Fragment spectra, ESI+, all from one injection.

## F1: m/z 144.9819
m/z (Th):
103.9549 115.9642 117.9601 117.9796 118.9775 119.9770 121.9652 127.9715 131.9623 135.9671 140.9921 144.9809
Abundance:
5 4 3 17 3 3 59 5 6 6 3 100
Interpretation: Likely inorganic or metal-containing ion. Confidence 0.80. Retention time: 9.9 min.

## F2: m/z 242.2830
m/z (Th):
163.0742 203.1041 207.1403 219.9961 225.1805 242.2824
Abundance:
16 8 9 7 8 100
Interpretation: Ion formula probably C16H36N+. This scan alone may not settle the call. Retention time: 9.9 min.

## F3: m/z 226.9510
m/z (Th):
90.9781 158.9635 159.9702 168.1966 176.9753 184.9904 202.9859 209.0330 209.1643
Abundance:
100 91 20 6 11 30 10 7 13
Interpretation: Likely inorganic or metal-containing ion. Confidence 0.80. Retention time: 9.9 min.

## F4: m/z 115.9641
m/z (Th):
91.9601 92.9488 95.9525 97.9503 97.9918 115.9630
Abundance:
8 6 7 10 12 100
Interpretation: Likely inorganic or metal-containing ion. This scan alone may not settle the call. Confidence 0.76. Retention time: 10.0 min.

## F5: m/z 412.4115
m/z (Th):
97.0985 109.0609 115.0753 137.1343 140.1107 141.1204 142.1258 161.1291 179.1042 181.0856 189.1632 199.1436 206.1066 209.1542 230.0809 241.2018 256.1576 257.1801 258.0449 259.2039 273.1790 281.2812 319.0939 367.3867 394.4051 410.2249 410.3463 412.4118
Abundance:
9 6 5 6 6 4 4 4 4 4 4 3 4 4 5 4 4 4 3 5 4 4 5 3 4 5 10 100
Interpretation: Ion formula probably C26H54NO2+. This scan alone may not settle the call. Retention time: 9.6 min.

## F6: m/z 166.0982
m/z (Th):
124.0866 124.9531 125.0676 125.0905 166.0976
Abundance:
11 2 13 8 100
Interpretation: Ion formula probably C8H12N3O+. This scan alone may not settle the call. Retention time: 9.9 min.

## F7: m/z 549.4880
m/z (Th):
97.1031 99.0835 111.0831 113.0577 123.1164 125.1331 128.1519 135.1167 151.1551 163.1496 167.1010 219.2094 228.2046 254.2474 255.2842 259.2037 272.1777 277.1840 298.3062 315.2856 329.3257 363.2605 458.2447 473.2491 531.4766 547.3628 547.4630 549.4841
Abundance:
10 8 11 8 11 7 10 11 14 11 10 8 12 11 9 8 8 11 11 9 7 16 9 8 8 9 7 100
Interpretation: Ion formula probably C35H65O4+. Retention time: 9.6 min.

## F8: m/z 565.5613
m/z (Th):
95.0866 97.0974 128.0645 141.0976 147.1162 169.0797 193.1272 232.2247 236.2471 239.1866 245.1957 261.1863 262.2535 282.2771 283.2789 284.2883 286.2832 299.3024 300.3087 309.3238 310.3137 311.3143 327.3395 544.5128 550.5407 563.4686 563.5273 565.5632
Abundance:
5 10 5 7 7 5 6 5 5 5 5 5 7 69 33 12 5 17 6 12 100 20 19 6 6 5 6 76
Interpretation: The ion is C36H73N2O2+. This scan alone may not settle the call. Retention time: 9.6 min.

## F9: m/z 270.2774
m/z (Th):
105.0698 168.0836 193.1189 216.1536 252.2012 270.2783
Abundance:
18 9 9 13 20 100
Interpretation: Ion formula probably C17H36NO+. This scan alone may not settle the call. Retention time: 9.5 min.

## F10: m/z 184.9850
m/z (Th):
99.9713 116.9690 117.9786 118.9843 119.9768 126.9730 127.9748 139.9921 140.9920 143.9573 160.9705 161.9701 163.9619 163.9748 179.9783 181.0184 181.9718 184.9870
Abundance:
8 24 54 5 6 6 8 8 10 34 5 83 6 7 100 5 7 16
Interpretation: Likely inorganic or metal-containing ion. Confidence 0.80. Retention time: 10.0 min.

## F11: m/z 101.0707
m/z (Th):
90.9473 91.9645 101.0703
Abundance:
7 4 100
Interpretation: Ion formula probably C4H9N2O+. This scan alone may not settle the call. Retention time: 10.0 min.

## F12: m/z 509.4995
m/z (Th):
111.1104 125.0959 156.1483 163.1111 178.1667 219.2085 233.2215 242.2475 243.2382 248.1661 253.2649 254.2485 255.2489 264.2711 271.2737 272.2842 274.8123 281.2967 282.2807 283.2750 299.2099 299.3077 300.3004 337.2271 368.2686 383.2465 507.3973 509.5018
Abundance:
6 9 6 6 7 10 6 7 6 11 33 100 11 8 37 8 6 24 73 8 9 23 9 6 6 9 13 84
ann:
- [C8H13O+] - [C11H15O+] - - [C12H29N2O2+] [C15H32NO+] - - [C16H33N2+] [C16H32NO+] - - [C16H35N2O+] - - [C18H37N2+] [C18H36NO+] [C17H35N2O+] - [C18H39N2O+] - - - - - [C32H65N2O2+ (precursor)]
Interpretation: [M+H]+ of C32H64N2O2; a weak lead is N-[2-(tetradecanoylamino)ethyl]hexadecanamide, CCCCCCCCCCCCCCCC(=O)NCCNC(=O)CCCCCCCCCCCCC or something close to it. Confidence 0.69. Retention time: 9.9 min.
Candidates for C32H64N2O2 [M+H]+, with the chance of each: N-[2-(tetradecanoylamino)ethyl]hexadecanamide, CCCCCCCCCCCCCCCC(=O)NCCNC(=O)CCCCCCCCCCCCC (69%); other (31%)

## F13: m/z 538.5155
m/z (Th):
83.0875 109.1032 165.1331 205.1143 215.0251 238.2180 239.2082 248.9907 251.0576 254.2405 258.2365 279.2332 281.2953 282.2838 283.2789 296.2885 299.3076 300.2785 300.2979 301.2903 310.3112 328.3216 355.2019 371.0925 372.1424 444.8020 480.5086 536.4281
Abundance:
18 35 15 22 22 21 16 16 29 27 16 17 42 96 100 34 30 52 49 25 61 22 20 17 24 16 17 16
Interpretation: The ion is C34H68NO3+. This scan alone may not settle the call. Some main peaks are unassigned, so the spectrum may be mixed. Retention time: 9.7 min.

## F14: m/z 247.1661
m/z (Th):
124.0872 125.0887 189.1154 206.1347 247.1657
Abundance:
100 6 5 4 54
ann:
[C6H10N3+] - - - [C12H19N6+ (precursor)]
Interpretation: Ion formula probably C12H19N6+. Confidence 0.74. Retention time: 9.9 min.

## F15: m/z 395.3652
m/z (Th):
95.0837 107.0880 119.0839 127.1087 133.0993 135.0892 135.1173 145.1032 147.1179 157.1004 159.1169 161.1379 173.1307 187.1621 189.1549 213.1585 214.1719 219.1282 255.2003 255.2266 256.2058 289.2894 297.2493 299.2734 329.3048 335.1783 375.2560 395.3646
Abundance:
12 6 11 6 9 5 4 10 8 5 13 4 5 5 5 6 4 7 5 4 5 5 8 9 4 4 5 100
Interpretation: Ion formula probably C29H47+. This scan alone may not settle the call. Retention time: 9.5 min.

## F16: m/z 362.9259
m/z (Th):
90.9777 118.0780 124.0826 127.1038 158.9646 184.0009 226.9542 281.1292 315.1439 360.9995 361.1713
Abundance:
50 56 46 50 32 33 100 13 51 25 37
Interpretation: Likely inorganic or metal-containing ion. This scan alone may not settle the call. Confidence 0.78. Retention time: 9.9 min.

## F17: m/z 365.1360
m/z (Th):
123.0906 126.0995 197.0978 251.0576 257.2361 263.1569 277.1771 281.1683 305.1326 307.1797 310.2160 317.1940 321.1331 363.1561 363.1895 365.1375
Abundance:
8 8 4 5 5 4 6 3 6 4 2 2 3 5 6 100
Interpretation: Ion formula probably C20H22NaO5+. This ion alone may not settle the call. Retention time: 9.9 min.

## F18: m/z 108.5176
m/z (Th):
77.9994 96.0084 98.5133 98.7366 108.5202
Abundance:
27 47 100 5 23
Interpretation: Likely inorganic or metal-containing ion. This scan alone may not settle the call. Confidence 0.78. Retention time: 10.0 min.

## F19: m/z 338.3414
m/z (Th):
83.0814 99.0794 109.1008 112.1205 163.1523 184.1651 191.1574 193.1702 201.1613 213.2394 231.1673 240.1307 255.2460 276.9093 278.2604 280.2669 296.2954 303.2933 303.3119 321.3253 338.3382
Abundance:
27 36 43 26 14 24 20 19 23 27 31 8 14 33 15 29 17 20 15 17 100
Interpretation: Ion formula probably C22H44NO+. Retention time: 9.9 min.

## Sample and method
MS platform: maXis
Study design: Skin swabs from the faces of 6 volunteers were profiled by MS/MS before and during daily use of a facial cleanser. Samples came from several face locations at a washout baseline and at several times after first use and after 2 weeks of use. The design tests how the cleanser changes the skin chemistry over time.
This injection: run type: blank
Study: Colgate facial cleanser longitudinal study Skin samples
Tags: Facial cleanser, skin, temporal
MassIVE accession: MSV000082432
